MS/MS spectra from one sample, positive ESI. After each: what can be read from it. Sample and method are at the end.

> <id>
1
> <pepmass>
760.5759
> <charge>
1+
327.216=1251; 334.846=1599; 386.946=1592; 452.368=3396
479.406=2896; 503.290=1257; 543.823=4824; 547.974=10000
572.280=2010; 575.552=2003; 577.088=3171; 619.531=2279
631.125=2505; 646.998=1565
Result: Tentative composition C42H81NO8P+. The selected precursor is its M+2 isotope peak. It comes off at 2109 s. CE 35.

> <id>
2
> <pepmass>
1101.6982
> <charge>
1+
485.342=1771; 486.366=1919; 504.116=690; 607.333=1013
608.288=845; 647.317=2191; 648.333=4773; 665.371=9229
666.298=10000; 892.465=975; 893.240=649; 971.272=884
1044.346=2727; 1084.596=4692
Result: [M+H]+ of C60H92N8O11; a weak lead is Aureobasidin A, CCC(C)C1NC(=O)C2CCCN2C(=O)C(Cc2ccccc2)N(C)C(=O)C(Cc2ccccc2)NC(=O)C(C(C)C)N(C)C(=O)C(C(C)CC)OC(=O)C(C(C)(C)O)N(C)C(=O)C(CC(C)C)NC(=O)C(C(C)C)N(C)C1=O or something close to it. Estimated probability 0.56. It comes off at 1860 s. CE 35.
Structure candidates for C60H92N8O11 [M+H]+, most likely first: Aureobasidin A, CCC(C)C1NC(=O)C2CCCN2C(=O)C(Cc2ccccc2)N(C)C(=O)C(Cc2ccccc2)NC(=O)C(C(C)C)N(C)C(=O)C(C(C)CC)OC(=O)C(C(C)(C)O)N(C)C(=O)C(CC(C)C)NC(=O)C(C(C)C)N(C)C1=O, p=0.56; not listed, p=0.44

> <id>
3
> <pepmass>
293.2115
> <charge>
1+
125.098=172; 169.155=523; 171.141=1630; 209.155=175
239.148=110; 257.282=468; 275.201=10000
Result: Precursor loses H2O to 275.201. Tentative composition C18H29O3+. This spectrum alone may not be enough to confirm it. Estimated probability 0.84. It comes off at 2485 s. CE 35.

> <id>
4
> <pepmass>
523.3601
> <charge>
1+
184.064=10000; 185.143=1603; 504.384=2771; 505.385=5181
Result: Tentative composition C26H53NO7P+. The selected precursor is its M+1 isotope peak. Estimated probability 0.67. It comes off at 2597 s. CE 35.

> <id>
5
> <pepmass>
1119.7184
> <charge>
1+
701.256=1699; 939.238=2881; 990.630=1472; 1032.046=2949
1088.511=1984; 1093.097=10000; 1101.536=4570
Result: Tentative composition C60H95N8O12+. This ion alone may not settle the call. Some main peaks are unassigned, so the spectrum may be mixed. It comes off at 1651 s. CE 35.

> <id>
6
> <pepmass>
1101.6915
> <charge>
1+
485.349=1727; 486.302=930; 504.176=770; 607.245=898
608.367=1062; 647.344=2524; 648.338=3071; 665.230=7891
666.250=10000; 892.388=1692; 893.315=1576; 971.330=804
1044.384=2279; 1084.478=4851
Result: [M+H]+ of C60H92N8O11; a weak lead is Aureobasidin A, CCC(C)C1NC(=O)C2CCCN2C(=O)C(Cc2ccccc2)N(C)C(=O)C(Cc2ccccc2)NC(=O)C(C(C)C)N(C)C(=O)C(C(C)CC)OC(=O)C(C(C)(C)O)N(C)C(=O)C(CC(C)C)NC(=O)C(C(C)C)N(C)C1=O or something close to it. Estimated probability 0.56. It comes off at 2170 s. CE 35.
Structure candidates for C60H92N8O11 [M+H]+, most likely first: Aureobasidin A, CCC(C)C1NC(=O)C2CCCN2C(=O)C(Cc2ccccc2)N(C)C(=O)C(Cc2ccccc2)NC(=O)C(C(C)C)N(C)C(=O)C(C(C)CC)OC(=O)C(C(C)(C)O)N(C)C(=O)C(CC(C)C)NC(=O)C(C(C)C)N(C)C1=O, p=0.56; not listed, p=0.44

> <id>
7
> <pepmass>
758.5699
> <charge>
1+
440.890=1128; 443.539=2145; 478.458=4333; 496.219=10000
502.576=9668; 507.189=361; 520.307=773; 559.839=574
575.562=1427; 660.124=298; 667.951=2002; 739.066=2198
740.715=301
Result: Tentative composition C42H81NO8P+. A better scan would help confirm this. It comes off at 2112 s. CE 35.

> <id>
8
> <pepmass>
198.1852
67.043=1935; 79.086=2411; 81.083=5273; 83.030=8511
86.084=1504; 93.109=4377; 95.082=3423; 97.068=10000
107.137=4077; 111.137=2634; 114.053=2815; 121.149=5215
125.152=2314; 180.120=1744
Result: Tentative composition C12H24NO+. Some main peaks are unassigned, so the spectrum may be mixed. It comes off at 1679 s. CE 35.

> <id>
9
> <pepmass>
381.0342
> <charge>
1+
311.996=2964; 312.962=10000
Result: Likely inorganic or metal-containing ion. A better scan would help confirm this. Estimated probability 0.78. It comes off at 1714 s. CE 35.

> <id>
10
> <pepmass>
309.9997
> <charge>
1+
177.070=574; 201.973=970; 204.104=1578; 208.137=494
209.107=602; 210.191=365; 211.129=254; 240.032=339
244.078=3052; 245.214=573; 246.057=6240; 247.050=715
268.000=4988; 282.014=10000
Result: Likely inorganic or metal-containing ion. A better scan would help confirm this. Estimated probability 0.78. It comes off at 3373 s. CE 35.

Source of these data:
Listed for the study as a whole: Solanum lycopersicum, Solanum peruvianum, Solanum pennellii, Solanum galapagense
Instrument: LTQ-FT (Thermo Fisher Scientific)
Run details: cultivar: LA1408; organism: Solanum galapagense; tissue: fruit
Data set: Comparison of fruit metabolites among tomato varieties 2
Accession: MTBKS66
